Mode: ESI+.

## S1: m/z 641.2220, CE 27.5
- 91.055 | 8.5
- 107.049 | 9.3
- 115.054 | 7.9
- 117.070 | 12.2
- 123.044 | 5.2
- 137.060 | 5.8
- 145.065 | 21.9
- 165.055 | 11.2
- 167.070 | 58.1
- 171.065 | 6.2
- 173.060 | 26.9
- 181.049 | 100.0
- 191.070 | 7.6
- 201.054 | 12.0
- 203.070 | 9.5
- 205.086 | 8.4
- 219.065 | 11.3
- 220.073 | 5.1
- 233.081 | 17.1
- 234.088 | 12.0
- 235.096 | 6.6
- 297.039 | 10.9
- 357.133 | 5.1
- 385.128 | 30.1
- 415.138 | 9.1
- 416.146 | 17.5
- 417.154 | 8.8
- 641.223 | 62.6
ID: Ion C33H37O13+, likely [M+H]+ of C33H36O13; structure open. Likely class: Furanoid lignans.
Assigned peaks: 641.223 C33H37O13+ (precursor); 417.154 C22H25O8+; 416.146 C22H24O8+•; 415.138 C22H23O8+; 385.128 C21H21O7+; 357.133 C20H21O6+; 297.039 C16H9O6+; 235.096 C13H15O4+; 234.088 C13H14O4+•; 233.081 C13H13O4+; 219.065 C12H11O4+; 205.086 C12H13O3+; 203.070 C12H11O3+; 201.054 C12H9O3+; 191.070 C11H11O3+; 181.049 C9H9O4+; 173.060 C11H9O2+; 171.065 C8H11O4+; 167.070 C9H11O3+; 165.055 C9H9O3+; 145.065 C10H9O+; 137.060 C8H9O2+; 123.044 C7H7O2+; 117.070 C9H9+; 115.054 C9H7+; 107.049 C7H7O+; 91.055 C7H7+

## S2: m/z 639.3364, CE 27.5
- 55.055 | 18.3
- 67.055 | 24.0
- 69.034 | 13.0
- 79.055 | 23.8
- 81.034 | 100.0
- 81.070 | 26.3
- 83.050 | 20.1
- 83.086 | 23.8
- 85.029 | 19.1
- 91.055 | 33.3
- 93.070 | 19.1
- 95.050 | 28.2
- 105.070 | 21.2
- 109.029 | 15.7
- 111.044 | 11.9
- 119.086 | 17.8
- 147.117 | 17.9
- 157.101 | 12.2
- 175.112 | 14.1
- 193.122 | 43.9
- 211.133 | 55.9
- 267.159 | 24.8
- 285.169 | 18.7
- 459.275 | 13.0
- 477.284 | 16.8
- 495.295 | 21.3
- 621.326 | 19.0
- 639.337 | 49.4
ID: Ion formula probably C33H51O12+.
Assigned peaks: 639.337 C33H51O12+ (precursor); 621.326 C33H49O11+ (loss of H2O); 495.295 C27H43O8+ (loss of C6H8O4); 477.284 C27H41O7+ (loss of C6H10O5); 459.275 C27H39O6+ (loss of C6H12O6); 285.169 C15H25O5+; 267.159 C15H23O4+; 211.133 C12H19O3+; 193.122 C12H17O2+; 175.112 C12H15O+; 157.101 C12H13+; 147.117 C11H15+; 119.086 C9H11+; 111.044 C6H7O2+; 109.029 C6H5O2+; 105.070 C8H9+; 95.050 C6H7O+; 93.070 C7H9+; 91.055 C7H7+; 85.029 C4H5O2+; 83.086 C6H11+; 83.050 C5H7O+; 81.070 C6H9+; 81.034 C5H5O+; 79.055 C6H7+; 69.034 C4H5O+; 67.055 C5H7+; 55.055 C4H7+

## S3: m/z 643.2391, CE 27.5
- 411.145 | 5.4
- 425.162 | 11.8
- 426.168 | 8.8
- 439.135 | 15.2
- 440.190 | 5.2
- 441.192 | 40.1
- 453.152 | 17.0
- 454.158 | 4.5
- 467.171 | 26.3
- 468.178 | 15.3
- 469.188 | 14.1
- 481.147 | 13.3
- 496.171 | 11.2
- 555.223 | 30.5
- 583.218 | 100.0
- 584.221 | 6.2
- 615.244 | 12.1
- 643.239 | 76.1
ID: Ion formula probably C34H35N4O9+.
Assigned peaks: 643.239 C34H35N4O9+ (precursor); 615.244 C33H35N4O8+ (loss of CO); 583.218 C32H31N4O7+ (loss of C2H4O2); 555.223 C31H31N4O6+ (loss of C3H4O3); 496.171 C25H26N3O8+ (loss of C9H9NO); 481.147 C24H23N3O8+•; 453.152 C23H23N3O7+•; 439.135 C31H19O3+; 425.162 C25H21N4O3+

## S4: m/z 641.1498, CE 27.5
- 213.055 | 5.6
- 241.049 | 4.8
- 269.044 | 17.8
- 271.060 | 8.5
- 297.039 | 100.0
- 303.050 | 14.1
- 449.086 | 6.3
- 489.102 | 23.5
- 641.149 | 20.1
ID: Ion formula probably C31H29O15+.
Assigned peaks: 641.149 C31H29O15+ (precursor); 489.102 C23H21O12+ (loss of C8H8O3); 449.086 C24H17O9+ (loss of C7H12O6); 303.050 C15H11O7+; 297.039 C16H9O6+; 271.060 C15H11O5+; 269.044 C15H9O5+; 241.049 C14H9O4+; 213.055 C13H9O3+

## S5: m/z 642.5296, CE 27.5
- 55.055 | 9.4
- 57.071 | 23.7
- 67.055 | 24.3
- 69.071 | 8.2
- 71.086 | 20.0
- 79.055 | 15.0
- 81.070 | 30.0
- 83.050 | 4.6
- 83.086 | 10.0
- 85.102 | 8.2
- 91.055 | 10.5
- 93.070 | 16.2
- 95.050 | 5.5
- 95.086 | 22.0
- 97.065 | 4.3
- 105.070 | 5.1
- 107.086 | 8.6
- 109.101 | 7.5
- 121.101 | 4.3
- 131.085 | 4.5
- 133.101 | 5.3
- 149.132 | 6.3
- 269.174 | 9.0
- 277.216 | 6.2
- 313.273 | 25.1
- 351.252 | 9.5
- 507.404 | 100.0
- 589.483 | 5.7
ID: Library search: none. Tentative formulas, best first: C37H72NO7+ (77% of fragment height). Under C37H72NO7+: fragment formulas: 589.483 C37H65O5+, 351.252 C21H35O4+, 313.273 C19H37O3+, 277.216 C18H29O2+, 269.174 C15H25O4+, 149.132 C11H17+, 133.101 C10H13+, 131.085 C10H11+, 121.101 C9H13+, 109.101 C8H13+, 107.086 C8H11+, 105.070 C8H9+, 97.065 C6H9O+, 95.086 C7H11+, 95.050 C6H7O+, 93.070 C7H9+, 91.055 C7H7+, 85.102 C6H13+, 83.086 C6H11+, 83.050 C5H7O+, 81.070 C6H9+, 79.055 C6H7+, 71.086 C5H11+, 69.071 C5H9+, 67.055 C5H7+, 57.071 C4H9+, 55.055 C4H7+.

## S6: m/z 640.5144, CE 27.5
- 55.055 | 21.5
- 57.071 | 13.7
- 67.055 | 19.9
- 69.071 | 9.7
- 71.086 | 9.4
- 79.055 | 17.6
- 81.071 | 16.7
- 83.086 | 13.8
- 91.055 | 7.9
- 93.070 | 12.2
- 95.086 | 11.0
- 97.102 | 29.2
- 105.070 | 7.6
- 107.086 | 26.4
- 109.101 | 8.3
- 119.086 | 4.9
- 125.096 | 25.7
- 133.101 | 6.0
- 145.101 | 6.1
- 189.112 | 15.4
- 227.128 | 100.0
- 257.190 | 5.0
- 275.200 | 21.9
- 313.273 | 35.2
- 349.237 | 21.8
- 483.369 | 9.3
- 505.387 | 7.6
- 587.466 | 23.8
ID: Ion formula probably C37H70NO7+.
Assigned peaks: 587.466 C37H63O5+ (loss of 2 H2O + NH3); 483.369 C28H51O6+ (loss of C9H19NO); 349.237 C21H33O4+; 313.273 C19H37O3+; 275.200 C18H27O2+; 257.190 C18H25O+; 227.128 C12H19O4+; 189.112 C9H17O4+; 145.101 C11H13+; 133.101 C10H13+; 125.096 C8H13O+; 119.086 C9H11+; 109.101 C8H13+; 107.086 C8H11+; 105.070 C8H9+; 97.102 C7H13+; 95.086 C7H11+; 93.070 C7H9+; 91.055 C7H7+; 83.086 C6H11+; 81.071 C6H9+; 79.055 C6H7+; 71.086 C5H11+; 69.071 C5H9+; 67.055 C5H7+; 57.071 C4H9+; 55.055 C4H7+

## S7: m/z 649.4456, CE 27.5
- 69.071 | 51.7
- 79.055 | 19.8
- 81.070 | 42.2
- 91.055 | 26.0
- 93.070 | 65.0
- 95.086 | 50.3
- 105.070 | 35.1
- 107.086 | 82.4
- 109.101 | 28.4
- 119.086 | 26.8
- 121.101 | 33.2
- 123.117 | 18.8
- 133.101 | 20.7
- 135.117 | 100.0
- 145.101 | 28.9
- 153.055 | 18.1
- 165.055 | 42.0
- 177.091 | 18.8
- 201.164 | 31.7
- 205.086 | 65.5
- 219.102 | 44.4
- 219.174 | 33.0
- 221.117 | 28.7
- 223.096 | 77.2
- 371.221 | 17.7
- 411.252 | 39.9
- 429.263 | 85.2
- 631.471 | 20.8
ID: Ion formula probably C41H61O6+.
Assigned peaks: 429.263 C26H37O5+; 411.252 C26H35O4+; 371.221 C23H31O4+; 223.096 C12H15O4+; 221.117 C13H17O3+; 219.174 C15H23O+; 219.102 C13H15O3+; 205.086 C12H13O3+; 201.164 C15H21+; 177.091 C11H13O2+; 165.055 C9H9O3+; 153.055 C8H9O3+; 145.101 C11H13+; 135.117 C10H15+; 133.101 C10H13+; 123.117 C9H15+; 121.101 C9H13+; 119.086 C9H11+; 109.101 C8H13+; 107.086 C8H11+; 105.070 C8H9+; 95.086 C7H11+; 93.070 C7H9+; 91.055 C7H7+; 81.070 C6H9+; 79.055 C6H7+; 69.071 C5H9+

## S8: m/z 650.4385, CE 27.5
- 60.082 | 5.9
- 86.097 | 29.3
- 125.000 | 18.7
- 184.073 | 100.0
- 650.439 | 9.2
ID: Likely the lipid PC 25:1;O (C33H65NO9P, [M]+).
Assigned peaks: 650.439 C33H65NO9P+ (precursor); 184.073 C5H15NO4P+; 125.000 C2H6O4P+; 86.097 C5H12N+; 60.082 C3H10N+

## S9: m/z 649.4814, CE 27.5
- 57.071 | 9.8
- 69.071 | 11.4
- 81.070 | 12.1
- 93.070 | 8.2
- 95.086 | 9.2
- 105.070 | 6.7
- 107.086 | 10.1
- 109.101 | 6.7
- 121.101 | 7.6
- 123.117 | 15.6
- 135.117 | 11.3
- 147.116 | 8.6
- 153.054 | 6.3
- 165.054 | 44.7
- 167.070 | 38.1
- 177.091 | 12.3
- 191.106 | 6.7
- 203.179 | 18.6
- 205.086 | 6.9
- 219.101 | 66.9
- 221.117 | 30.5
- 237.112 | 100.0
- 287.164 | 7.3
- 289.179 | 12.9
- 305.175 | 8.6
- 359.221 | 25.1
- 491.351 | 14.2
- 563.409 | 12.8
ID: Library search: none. Tentative formulas, best first: C42H65O5+ (97% of fragment height); C35H70O8P+ (97% of fragment height). Under C42H65O5+: peaks explained: 563.409 C37H55O4+, 491.351 C33H47O3+, 359.221 C22H31O4+, 305.175 C18H25O4+, 289.179 C18H25O3+, 287.164 C18H23O3+, 237.112 C13H17O4+, 221.117 C13H17O3+, 219.101 C13H15O3+, 205.086 C12H13O3+, 203.179 C15H23+, 191.106 C12H15O2+, 177.091 C11H13O2+, 167.070 C9H11O3+, 165.054 C9H9O3+, 153.054 C8H9O3+, 147.116 C11H15+, 135.117 C10H15+, 123.117 C9H15+, 121.101 C9H13+, 109.101 C8H13+, 107.086 C8H11+, 105.070 C8H9+, 95.086 C7H11+, 93.070 C7H9+, 81.070 C6H9+, 69.071 C5H9+, 57.071 C4H9+.

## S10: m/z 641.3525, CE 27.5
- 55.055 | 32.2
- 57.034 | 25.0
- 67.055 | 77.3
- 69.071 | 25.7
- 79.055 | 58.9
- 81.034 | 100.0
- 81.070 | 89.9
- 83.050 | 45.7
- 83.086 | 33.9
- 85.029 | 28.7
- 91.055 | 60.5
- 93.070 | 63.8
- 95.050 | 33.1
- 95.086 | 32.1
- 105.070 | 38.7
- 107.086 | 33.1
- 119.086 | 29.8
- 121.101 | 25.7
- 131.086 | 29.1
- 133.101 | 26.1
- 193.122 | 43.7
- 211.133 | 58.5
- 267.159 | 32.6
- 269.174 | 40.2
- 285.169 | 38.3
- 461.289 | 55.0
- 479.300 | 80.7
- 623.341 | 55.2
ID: Ion formula probably C33H53O12+.
Assigned peaks: 623.341 C33H51O11+ (loss of H2O); 479.300 C27H43O7+ (loss of C6H10O5); 461.289 C27H41O6+ (loss of C6H12O6); 285.169 C15H25O5+; 269.174 C15H25O4+; 267.159 C15H23O4+; 211.133 C12H19O3+; 193.122 C12H17O2+; 133.101 C10H13+; 131.086 C10H11+; 121.101 C9H13+; 119.086 C9H11+; 107.086 C8H11+; 105.070 C8H9+; 95.086 C7H11+; 95.050 C6H7O+; 93.070 C7H9+; 91.055 C7H7+; 85.029 C4H5O2+; 83.086 C6H11+; 83.050 C5H7O+; 81.070 C6H9+; 81.034 C5H5O+; 79.055 C6H7+; 69.071 C5H9+; 67.055 C5H7+; 57.034 C3H5O+; 55.055 C4H7+

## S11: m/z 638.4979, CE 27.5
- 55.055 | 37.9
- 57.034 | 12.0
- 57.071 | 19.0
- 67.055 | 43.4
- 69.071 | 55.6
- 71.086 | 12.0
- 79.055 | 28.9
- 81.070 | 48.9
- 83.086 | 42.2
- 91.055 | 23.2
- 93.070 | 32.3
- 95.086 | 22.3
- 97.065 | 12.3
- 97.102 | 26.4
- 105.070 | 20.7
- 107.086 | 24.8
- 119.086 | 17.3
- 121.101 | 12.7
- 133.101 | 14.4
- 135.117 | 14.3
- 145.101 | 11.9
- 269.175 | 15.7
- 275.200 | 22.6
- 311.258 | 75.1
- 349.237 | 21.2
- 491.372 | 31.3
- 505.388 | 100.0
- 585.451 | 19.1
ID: Ion formula probably C37H68NO7+.
Assigned peaks: 585.451 C37H61O5+ (loss of 2 H2O + NH3); 505.388 C31H53O5+ (loss of C6H15NO2); 491.372 C30H51O5+ (loss of C7H17NO2); 349.237 C21H33O4+; 311.258 C19H35O3+; 275.200 C18H27O2+; 269.175 C15H25O4+; 145.101 C11H13+; 135.117 C10H15+; 133.101 C10H13+; 121.101 C9H13+; 119.086 C9H11+; 107.086 C8H11+; 105.070 C8H9+; 97.102 C7H13+; 97.065 C6H9O+; 95.086 C7H11+; 93.070 C7H9+; 91.055 C7H7+; 83.086 C6H11+; 81.070 C6H9+; 79.055 C6H7+; 71.086 C5H11+; 69.071 C5H9+; 67.055 C5H7+; 57.071 C4H9+; 57.034 C3H5O+; 55.055 C4H7+

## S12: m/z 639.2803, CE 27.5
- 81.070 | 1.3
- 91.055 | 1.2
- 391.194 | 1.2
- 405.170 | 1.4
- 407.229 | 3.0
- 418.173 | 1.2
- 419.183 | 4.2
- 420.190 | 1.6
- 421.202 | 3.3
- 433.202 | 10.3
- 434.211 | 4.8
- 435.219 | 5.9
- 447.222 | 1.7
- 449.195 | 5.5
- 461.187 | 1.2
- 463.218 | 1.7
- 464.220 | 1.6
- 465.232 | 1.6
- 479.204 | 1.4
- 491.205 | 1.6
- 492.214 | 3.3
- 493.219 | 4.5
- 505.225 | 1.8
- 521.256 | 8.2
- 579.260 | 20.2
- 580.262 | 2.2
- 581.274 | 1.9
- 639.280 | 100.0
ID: Ion formula probably C36H39N4O7+.
Assigned peaks: 639.280 C36H39N4O7+ (precursor); 581.274 C34H37N4O5+ (loss of C2H2O2); 579.260 C34H35N4O5+ (loss of C2H4O2); 493.219 C27H31N3O6+•; 492.214 C27H30N3O6+ (loss of C9H9NO); 465.232 C34H29N2+ (loss of C2H10N2O7); 464.220 C26H30N3O5+ (loss of C10H9NO2); 461.187 C30H25N2O3+ (loss of C6H14N2O4); 449.195 C27H29O6+ (loss of C9H10N4O); 434.211 C30H28NO2+; 419.183 C21H27N2O7+; 407.229 C20H31N4O5+; 91.055 C7H7+; 81.070 C6H9+
Possible structures for C36H38N4O7 [M+H]+ (probability): CCC1=C(C)C2=NC1=CC1=NC3=C(C4=NC(=CC5=NC(=C2)C(C)=C5C)C(C)C4CCC(=O)OC)C(OC)(C(=O)OC)OC(=O)C3=C1C (in silico) 6%; C=CC1=C(C)C2=CC3=NC(=C(C)C3=CO)C=C3NC(=C(CC(=O)OC)C4=NC(=CC1=N2)C(C)=C4C(=O)OC)C(CCC(=O)OC)C3C 4%; something else 90%

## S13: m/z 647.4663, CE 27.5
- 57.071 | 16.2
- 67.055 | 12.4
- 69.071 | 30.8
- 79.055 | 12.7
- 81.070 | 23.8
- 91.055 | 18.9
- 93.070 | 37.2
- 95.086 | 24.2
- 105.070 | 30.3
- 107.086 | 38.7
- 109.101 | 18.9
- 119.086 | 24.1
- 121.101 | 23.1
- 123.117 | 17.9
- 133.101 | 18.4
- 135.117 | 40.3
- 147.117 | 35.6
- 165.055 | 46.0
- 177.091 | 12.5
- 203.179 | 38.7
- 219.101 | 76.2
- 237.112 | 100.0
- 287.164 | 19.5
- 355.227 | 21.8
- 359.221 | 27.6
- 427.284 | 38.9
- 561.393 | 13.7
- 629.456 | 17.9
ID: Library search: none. Tentative formulas, best first: C42H63O5+ (100% of fragment height); C35H68O8P+ (100% of fragment height). If right, neutral C42H62O5, [M+H]+. Under C42H63O5+: main product ions: 629.456 C42H61O4+, 561.393 C37H53O4+, 427.284 C27H39O4+, 359.221 C22H31O4+, 355.227 C23H31O3+, 287.164 C18H23O3+, 237.112 C13H17O4+, 219.101 C13H15O3+, 203.179 C15H23+, 177.091 C11H13O2+, 165.055 C9H9O3+, 147.117 C11H15+, 135.117 C10H15+, 133.101 C10H13+, 123.117 C9H15+, 121.101 C9H13+, 119.086 C9H11+, 109.101 C8H13+, 107.086 C8H11+, 105.070 C8H9+, 95.086 C7H11+, 93.070 C7H9+, 91.055 C7H7+, 81.070 C6H9+, 79.055 C6H7+, 69.071 C5H9+, 67.055 C5H7+, 57.071 C4H9+. Precursor loses H2O to 629.456.

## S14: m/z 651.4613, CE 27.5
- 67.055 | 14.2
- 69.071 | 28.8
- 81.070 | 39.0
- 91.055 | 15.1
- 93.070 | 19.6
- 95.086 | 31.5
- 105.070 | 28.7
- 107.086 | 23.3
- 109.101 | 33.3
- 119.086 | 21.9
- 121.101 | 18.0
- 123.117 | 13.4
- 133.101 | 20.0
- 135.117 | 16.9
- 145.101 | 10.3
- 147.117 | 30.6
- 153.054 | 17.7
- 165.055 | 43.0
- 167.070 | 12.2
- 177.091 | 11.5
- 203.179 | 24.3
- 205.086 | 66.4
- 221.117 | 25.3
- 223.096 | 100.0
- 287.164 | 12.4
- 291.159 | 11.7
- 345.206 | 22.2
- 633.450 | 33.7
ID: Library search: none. Tentative formulas, best first: C41H63O6+ (100% of fragment height). Under C41H63O6+: peaks explained: 633.450 C41H61O5+, 345.206 C21H29O4+, 291.159 C17H23O4+, 287.164 C18H23O3+, 223.096 C12H15O4+, 221.117 C13H17O3+, 205.086 C12H13O3+, 203.179 C15H23+, 177.091 C11H13O2+, 167.070 C9H11O3+, 165.055 C9H9O3+, 153.054 C8H9O3+, 147.117 C11H15+, 145.101 C11H13+, 135.117 C10H15+, 133.101 C10H13+, 123.117 C9H15+, 121.101 C9H13+, 119.086 C9H11+, 109.101 C8H13+, 107.086 C8H11+, 105.070 C8H9+, 95.086 C7H11+, 93.070 C7H9+, 91.055 C7H7+, 81.070 C6H9+, 69.071 C5H9+, 67.055 C5H7+. Precursor loses H2O to 633.450.

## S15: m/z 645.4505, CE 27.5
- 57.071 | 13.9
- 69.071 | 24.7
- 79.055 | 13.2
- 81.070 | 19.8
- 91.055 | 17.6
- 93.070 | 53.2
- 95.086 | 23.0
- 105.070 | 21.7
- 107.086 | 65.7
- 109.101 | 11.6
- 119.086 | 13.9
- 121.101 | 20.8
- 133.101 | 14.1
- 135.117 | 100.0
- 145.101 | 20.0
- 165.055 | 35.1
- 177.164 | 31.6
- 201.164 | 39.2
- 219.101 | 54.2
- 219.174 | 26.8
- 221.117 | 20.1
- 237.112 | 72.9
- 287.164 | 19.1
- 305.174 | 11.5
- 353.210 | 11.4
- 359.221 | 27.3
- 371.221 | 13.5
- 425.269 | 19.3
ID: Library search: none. Tentative formulas, best first: C42H61O5+ (100% of fragment height); C35H66O8P+ (96% of fragment height). If right, neutral C42H60O5, [M+H]+. Under C42H61O5+: peaks explained: 425.269 C27H37O4+, 371.221 C23H31O4+, 359.221 C22H31O4+, 353.210 C23H29O3+, 305.174 C18H25O4+, 287.164 C18H23O3+, 237.112 C13H17O4+, 221.117 C13H17O3+, 219.174 C15H23O+, 219.101 C13H15O3+, 201.164 C15H21+, 177.164 C13H21+, 165.055 C9H9O3+, 145.101 C11H13+, 135.117 C10H15+, 133.101 C10H13+, 121.101 C9H13+, 119.086 C9H11+, 109.101 C8H13+, 107.086 C8H11+, 105.070 C8H9+, 95.086 C7H11+, 93.070 C7H9+, 91.055 C7H7+, 81.070 C6H9+, 79.055 C6H7+, 69.071 C5H9+, 57.071 C4H9+.

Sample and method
Species named by the depositors: Hypericum longistylum
Acquired on: Q Exactive
Data set: Reference metabolome of Hypericum longistylum, several tissues, redundant spectra removed
